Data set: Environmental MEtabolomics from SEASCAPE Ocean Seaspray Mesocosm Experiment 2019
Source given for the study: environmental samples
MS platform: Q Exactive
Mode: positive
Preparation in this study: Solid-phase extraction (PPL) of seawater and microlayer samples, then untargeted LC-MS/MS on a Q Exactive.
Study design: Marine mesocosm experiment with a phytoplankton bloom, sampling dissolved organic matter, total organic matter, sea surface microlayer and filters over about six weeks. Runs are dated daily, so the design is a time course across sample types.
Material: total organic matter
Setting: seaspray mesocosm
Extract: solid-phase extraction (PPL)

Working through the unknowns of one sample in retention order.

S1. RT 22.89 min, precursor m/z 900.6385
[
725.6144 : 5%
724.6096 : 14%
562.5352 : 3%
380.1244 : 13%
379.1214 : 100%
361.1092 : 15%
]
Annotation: Likely the lipid Hex2Cer 35:0;O2 (C47H91NO13, [M+Na]+). This ion alone may not settle the call.
Fragment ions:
m/z 379.1214 C13H24NaO11+
m/z 724.6096 C43H82NO7+

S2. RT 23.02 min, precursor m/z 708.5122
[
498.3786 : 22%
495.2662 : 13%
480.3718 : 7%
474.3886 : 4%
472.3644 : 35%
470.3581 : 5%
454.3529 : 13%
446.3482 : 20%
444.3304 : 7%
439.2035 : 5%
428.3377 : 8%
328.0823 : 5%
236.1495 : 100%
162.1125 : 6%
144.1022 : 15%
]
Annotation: By mass alone: 162.1125 C7H16NO3+, 144.1022 C7H14NO2+.

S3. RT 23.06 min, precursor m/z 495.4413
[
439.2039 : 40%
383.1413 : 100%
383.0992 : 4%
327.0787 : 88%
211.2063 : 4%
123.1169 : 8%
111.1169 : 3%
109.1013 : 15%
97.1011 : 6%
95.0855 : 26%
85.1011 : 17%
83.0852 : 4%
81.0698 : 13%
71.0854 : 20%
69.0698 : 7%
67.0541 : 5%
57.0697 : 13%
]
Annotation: The ion is C31H59O4+. A better scan would help confirm this. Some main peaks are unassigned, so the spectrum may be mixed.

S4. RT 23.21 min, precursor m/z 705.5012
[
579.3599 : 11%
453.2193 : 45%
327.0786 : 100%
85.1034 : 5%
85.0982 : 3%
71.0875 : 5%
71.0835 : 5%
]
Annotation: Best ion formula, uncertain: C45H70O4P+. Likely class: Organic phosphoric acids and derivatives.
Candidates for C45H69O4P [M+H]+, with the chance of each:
tris(2-nonylphenyl) phosphate, CCCCCCCCCc1ccccc1OP(=O)(Oc1ccccc1CCCCCCCCC)Oc1ccccc1CCCCCCCCC 9%
tris[2-(7-methyloctyl)phenyl] phosphate, CC(C)CCCCCCc1ccccc1OP(=O)(Oc1ccccc1CCCCCCC(C)C)Oc1ccccc1CCCCCCC(C)C 7%
tris(4-nonylphenyl) phosphate, CCCCCCCCCc1ccc(OP(=O)(Oc2ccc(CCCCCCCCC)cc2)Oc2ccc(CCCCCCCCC)cc2)cc1 7%
CCCCCCC(C)(C)c1ccc(OP(=O)(Oc2ccc(C(C)(C)CCCCCC)cc2)Oc2ccc(C(C)(C)CCCCCC)cc2)cc1 (in silico) 4%
other 73%
Fragment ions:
m/z 327.0786 C18H16O4P+
m/z 453.2193 C27H34O4P+
m/z 579.3599 C36H52O4P+

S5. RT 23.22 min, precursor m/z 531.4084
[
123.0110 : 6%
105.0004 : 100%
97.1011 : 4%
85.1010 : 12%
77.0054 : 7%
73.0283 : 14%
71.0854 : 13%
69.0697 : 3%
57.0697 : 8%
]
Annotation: [M+H]+ of C30H58O5S; probably CCCCCCCCCCCCOC(=O)CCSCCC(=O)OCCCCCCC(O)CCCCC or a near isomer. Likely class: Carboxylic acids and derivatives.
Candidates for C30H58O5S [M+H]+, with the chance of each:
Didodecyl 3,3'-sulphinylbispropionate, CCCCCCCCCCCCOC(=O)CC[S+]([O-])CCC(=O)OCCCCCCCCCCCC 30%
CCCCCCCCCCCCOC(=O)CCSCCC(=O)OCCCCCCC(O)CCCCC 5%
CCCCCCCCCCCCOC(=O)CCSCC(O)C(=O)OCCCCCCCCCCCC 4%
CC(C)CCCCCCCCCOC(=O)CC[S+]([O-])CCC(=O)OCCCCCCCCCC(C)C (in silico) 3%
CCCCCCCCCCCCOC(=O)CCSCCC(=O)OCCCCCCCCCCCCO (in silico) 3%
other 55%
Fragment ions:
m/z 57.0697 C4H9+
m/z 71.0854 C5H11+
m/z 73.0283 C3H5O2+
m/z 77.0054 C2H5OS+
m/z 85.1010 C6H13+
m/z 105.0004 C3H5O2S+
m/z 123.0110 C3H7O3S+

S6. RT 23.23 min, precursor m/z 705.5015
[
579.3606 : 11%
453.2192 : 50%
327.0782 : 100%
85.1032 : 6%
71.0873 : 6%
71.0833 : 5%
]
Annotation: Best ion formula, uncertain: C45H70O4P+.
Candidates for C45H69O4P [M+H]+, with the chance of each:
tris(2-nonylphenyl) phosphate, CCCCCCCCCc1ccccc1OP(=O)(Oc1ccccc1CCCCCCCCC)Oc1ccccc1CCCCCCCCC 9%
tris[2-(7-methyloctyl)phenyl] phosphate, CC(C)CCCCCCc1ccccc1OP(=O)(Oc1ccccc1CCCCCCC(C)C)Oc1ccccc1CCCCCCC(C)C 7%
tris(4-nonylphenyl) phosphate, CCCCCCCCCc1ccc(OP(=O)(Oc2ccc(CCCCCCCCC)cc2)Oc2ccc(CCCCCCCCC)cc2)cc1 7%
CCCCCCC(C)(C)c1ccc(OP(=O)(Oc2ccc(C(C)(C)CCCCCC)cc2)Oc2ccc(C(C)(C)CCCCCC)cc2)cc1 (in silico) 4%
other 73%
Fragment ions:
m/z 327.0782 C18H16O4P+
m/z 453.2192 C27H34O4P+
m/z 579.3606 C36H52O4P+

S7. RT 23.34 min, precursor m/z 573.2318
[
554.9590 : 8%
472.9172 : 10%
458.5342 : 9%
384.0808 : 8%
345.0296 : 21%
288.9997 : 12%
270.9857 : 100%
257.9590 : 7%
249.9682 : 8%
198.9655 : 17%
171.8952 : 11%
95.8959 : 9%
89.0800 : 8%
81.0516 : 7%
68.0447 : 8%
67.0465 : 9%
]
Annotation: Best ion formula, uncertain: C28H38NaO11+. A better scan would help confirm this.

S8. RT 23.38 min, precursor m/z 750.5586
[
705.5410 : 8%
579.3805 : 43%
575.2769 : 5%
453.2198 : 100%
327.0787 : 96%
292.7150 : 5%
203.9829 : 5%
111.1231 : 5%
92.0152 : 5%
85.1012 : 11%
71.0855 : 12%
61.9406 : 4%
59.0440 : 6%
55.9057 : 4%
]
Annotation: By mass alone: 85.1012 C6H13+, 71.0855 C5H11+.
